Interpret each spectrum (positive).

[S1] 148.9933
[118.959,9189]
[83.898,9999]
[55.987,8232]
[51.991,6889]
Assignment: Reads as inorganic or metal-containing ion. RT = 0.2 min Energy setting: 53.

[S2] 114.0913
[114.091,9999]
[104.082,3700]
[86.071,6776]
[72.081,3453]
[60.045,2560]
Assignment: C6H12NO+; most likely C6H11NO as [M+H]+. No structure assigned. The spectrum may be mixed. RT = 0.3 min Energy setting: 53.

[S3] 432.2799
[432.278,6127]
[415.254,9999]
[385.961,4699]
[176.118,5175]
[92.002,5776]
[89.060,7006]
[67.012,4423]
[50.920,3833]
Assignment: Best ion formula, uncertain: C18H42NO10+. This scan alone may not settle the call. RT = 0.3 min Energy setting: 53.

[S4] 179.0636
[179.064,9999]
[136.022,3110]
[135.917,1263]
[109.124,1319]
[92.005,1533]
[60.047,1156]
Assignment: Best ion formula, uncertain: C9H11N2S+. This scan alone may not settle the call. RT = 0.3 min Energy setting: 53.

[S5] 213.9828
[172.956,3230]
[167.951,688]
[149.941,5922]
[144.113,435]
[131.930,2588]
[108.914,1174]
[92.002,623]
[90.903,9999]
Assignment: Reads as inorganic or metal-containing ion. RT = 0.3 min Energy setting: 53.

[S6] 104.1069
[104.107,9999] [C5H14NO+ precursor]
[60.081,3652] [C3H10N+]
[58.065,1881] [C3H8N+]
Assignment: [M]+ of C5H14NO; a weak lead is Choline, C[N+](C)(C)CCO or something close to it. Likely class: Organonitrogen compounds. RT = 0.6 min Energy setting: 53.
Ranked candidates for C5H14NO [M]+: Choline, C[N+](C)(C)CCO: 47%; something else: 53%

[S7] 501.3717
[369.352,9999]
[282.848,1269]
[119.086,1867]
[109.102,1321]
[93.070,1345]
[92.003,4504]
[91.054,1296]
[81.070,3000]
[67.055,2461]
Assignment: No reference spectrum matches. No confident formula. Fragments with one fitting formula: 119.086 C9H11+, 93.070 C7H9+, 91.054 C7H7+, 81.070 C6H9+, 67.055 C5H7+. RT = 0.8 min Energy setting: 53.

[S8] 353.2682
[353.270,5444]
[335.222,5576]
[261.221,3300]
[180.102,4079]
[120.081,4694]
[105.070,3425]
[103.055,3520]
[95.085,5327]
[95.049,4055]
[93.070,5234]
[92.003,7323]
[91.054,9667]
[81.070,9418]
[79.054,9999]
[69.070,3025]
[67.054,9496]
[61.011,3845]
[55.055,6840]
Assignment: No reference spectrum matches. No confident formula. Fragments with one fitting formula: 120.081 C8H10N+, 105.070 C8H9+, 103.055 C8H7+, 95.085 C7H11+, 95.049 C6H7O+, 93.070 C7H9+, 91.054 C7H7+, 81.070 C6H9+, 79.054 C6H7+, 69.070 C5H9+, 67.054 C5H7+, 55.055 C4H7+. RT = 1.0 min Energy setting: 53.

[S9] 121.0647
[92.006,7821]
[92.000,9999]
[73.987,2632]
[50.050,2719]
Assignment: Best ion formula, uncertain: C8H9O+. Possibly formed in the source. Some main peaks are unassigned, so the spectrum may be mixed. RT = 1.0 min Energy setting: 53.

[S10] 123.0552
[123.055,9999] [C6H7N2O+ precursor]
[96.044,1477] [C5H6NO+]
[95.060,321] [C5H7N2+]
[80.050,5004] [C5H6N+]
[78.034,306] [C5H4N+]
[53.039,515] [C4H5+]
Assignment: Likely Nicotinamide, NC(=O)c1cccnc1 or a close isomer (C6H6N2O, [M+H]+). RT = 1.2 min Energy setting: 53.
Ranked candidates for C6H6N2O [M+H]+: Nicotinamide, NC(=O)c1cccnc1: 46%; something else: 54%

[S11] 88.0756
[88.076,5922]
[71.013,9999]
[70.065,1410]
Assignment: Best ion formula, uncertain: C4H10NO+. This scan alone may not settle the call. Some main peaks are unassigned, so the spectrum may be mixed. The spectrum may be mixed. RT = 1.2 min Energy setting: 53.

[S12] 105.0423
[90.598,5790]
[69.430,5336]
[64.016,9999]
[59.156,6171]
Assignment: The ion is C4H6N2Na+. Another ion of the same compound would help confirm this. Some main peaks are unassigned, so the spectrum may be mixed. RT = 1.4 min Energy setting: 53.

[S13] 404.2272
[398.366,1553]
[331.982,1916]
[312.921,1826]
[306.815,1849]
[193.159,9999] [C13H21O+]
[175.148,3686] [C13H19+]
[135.117,5463] [C10H15+]
[119.086,1732] [C9H11+]
[107.086,5048] [C8H11+]
[105.070,3239] [C8H9+]
[95.049,2459] [C6H7O+]
[93.070,4924] [C7H9+]
[92.006,4218]
[92.000,6371]
[91.054,5058] [C7H7+]
[79.054,3244] [C6H7+]
[78.001,1514]
[60.985,1539]
Assignment: C19H34NO8+; most likely C19H30O8 as [M+NH4]+. No structure assigned. RT = 1.8 min Energy setting: 53.

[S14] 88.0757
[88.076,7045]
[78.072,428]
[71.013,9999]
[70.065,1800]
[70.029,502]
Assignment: Best ion formula, uncertain: C4H10NO+. This scan alone may not settle the call. The spectrum may be mixed. RT = 1.8 min Energy setting: 53.

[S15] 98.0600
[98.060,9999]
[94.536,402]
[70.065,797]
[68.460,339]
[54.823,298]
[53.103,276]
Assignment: The ion is C5H8NO+. This scan alone may not settle the call. RT = 1.9 min Energy setting: 53.

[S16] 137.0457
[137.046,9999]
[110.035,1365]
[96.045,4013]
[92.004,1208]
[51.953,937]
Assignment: Best ion formula, uncertain: C5H5N4O+. RT = 2.0 min Energy setting: 53.

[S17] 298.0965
[298.097,1749] [C11H16N5O3S+ precursor]
[190.872,825]
[149.068,850]
[137.046,937] [C5H5N4O+]
[136.062,9999] [C5H6N5+ protonated adenine]
[119.035,1876] [C5H3N4+]
[92.001,1548] [C4N2O+•]
[75.995,635]
[61.011,1510] [C2H5S+]
Assignment: Likely 5'-methylthioadenosine, CSCC1OC(n2cnc3c(N)ncnc32)C(O)C1O (C11H15N5O3S, [M+H]+). Likely class: 5'-deoxyribonucleosides. RT = 2.1 min Energy setting: 53.
Ranked candidates for C11H15N5O3S [M+H]+: 5'-methylthioadenosine, CSCC1OC(n2cnc3c(N)ncnc32)C(O)C1O: 90%; something else: 10%

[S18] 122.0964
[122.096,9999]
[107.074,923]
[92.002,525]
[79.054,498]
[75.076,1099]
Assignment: C8H12N+; most likely C8H11N as [M+H]+. No structure assigned. RT = 2.2 min Energy setting: 53.

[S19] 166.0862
[120.081,9999] [C8H10N+]
[103.054,3496] [C8H7+]
[95.050,1170] [C6H7O+]
[92.001,3896]
Assignment: C9H12NO2+; most likely C9H11NO2 as [M+H]+. No structure assigned. RT = 2.2 min Energy setting: 53.
Ranked candidates for C9H11NO2 [M+H]+: Phenylalanine, NC(Cc1ccccc1)C(=O)O: 34%; something else: 66%

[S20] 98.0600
[98.060,9999] [C5H8NO+ precursor]
[70.065,586] [C4H8N+]
[67.620,294]
[57.034,329] [C3H5O+]
Assignment: The ion is C5H8NO+. RT = 2.3 min Energy setting: 53.

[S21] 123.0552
[123.055,9999] [C6H7N2O+ precursor]
[96.044,1211] [C5H6NO+]
[95.060,621] [C5H7N2+]
[92.006,378]
[92.000,395]
[80.050,4035] [C5H6N+]
[78.034,482] [C5H4N+]
[57.890,178]
[53.039,427] [C4H5+]
Assignment: Likely Nicotinamide, NC(=O)c1cccnc1 or a close isomer (C6H6N2O, [M+H]+). Likely class: Pyridines and derivatives. RT = 2.3 min Energy setting: 53.
Ranked candidates for C6H6N2O [M+H]+: Nicotinamide, NC(=O)c1cccnc1: 45%; something else: 55%

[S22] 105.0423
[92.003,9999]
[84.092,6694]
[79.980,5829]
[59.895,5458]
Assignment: The ion is C4H6N2Na+. Another ion of the same compound would help confirm this. Some main peaks are unassigned, so the spectrum may be mixed. RT = 2.3 min Energy setting: 53.

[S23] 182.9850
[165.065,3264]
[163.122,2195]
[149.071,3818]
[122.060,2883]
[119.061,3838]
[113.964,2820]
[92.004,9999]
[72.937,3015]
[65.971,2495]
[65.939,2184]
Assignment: Reads as inorganic or metal-containing ion. This scan alone may not settle the call. RT = 2.3 min Energy setting: 53.

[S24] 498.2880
[498.287,9999] [C26H44NO6S+ precursor]
[480.276,5737]
[159.117,1538] [C12H15+]
[147.117,1209] [C11H15+]
[133.101,1734] [C10H13+]
[131.086,1368] [C10H11+]
[126.022,5873] [C2H8NO3S+]
[119.086,1948] [C9H11+]
[117.070,972] [C9H9+]
[107.086,1334] [C8H11+]
[105.070,3359] [C8H9+]
[95.085,1520] [C7H11+]
[93.070,1394] [C7H9+]
[91.054,3198] [C7H7+]
[81.070,1562] [C6H9+]
[79.054,1911] [C6H7+]
[67.054,2243] [C5H7+]
[55.055,1229] [C4H7+]
Assignment: Likely Taurocholic acid, CC(CCC(=O)NCCS(=O)(=O)O)C1CCC2C3C(O)CC4CC(O)CCC4(C)C3CC(O)C12C or a close isomer (C26H45NO7S, [M+H-H2O]+). Likely class: Steroids and steroid derivatives. RT = 2.4 min Energy setting: 53.
Ranked candidates for C26H45NO7S [M+H-H2O]+: Taurocholic acid, CC(CCC(=O)NCCS(=O)(=O)O)C1CCC2C3C(O)CC4CC(O)CCC4(C)C3CC(O)C12C: 20%; CC(CCC(=O)O)C1CCC2C3C(O)CC4CC(NCCS(=O)(=O)O)CCC4(C)C3CC(O)C12C: 3%; something else: 77%

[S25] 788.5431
[706.481,1192] [C40H69NO7P+]
[640.866,1087]
[541.864,930]
[430.958,981]
[337.274,9999] [C21H37O3+]
[191.836,972]
[186.909,868]
[105.070,1072] [C8H9+]
[95.086,2580] [C7H11+]
[93.070,1676] [C7H9+]
[92.002,4392]
[91.054,1027] [C7H7+]
[81.070,3305] [C6H9+]
[79.054,1897] [C6H7+]
[69.070,1499] [C5H9+]
[67.054,6215] [C5H7+]
[57.034,1597] [C3H5O+]
[55.055,2502] [C4H7+]
Assignment: Likely the lipid PS 36:2 (C42H78NO10P, [M+H]+). RT = 2.5 min Energy setting: 53.

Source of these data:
Acquired on: Thermo Q Exactive Orbitrap
Run type: pooled QC
Sample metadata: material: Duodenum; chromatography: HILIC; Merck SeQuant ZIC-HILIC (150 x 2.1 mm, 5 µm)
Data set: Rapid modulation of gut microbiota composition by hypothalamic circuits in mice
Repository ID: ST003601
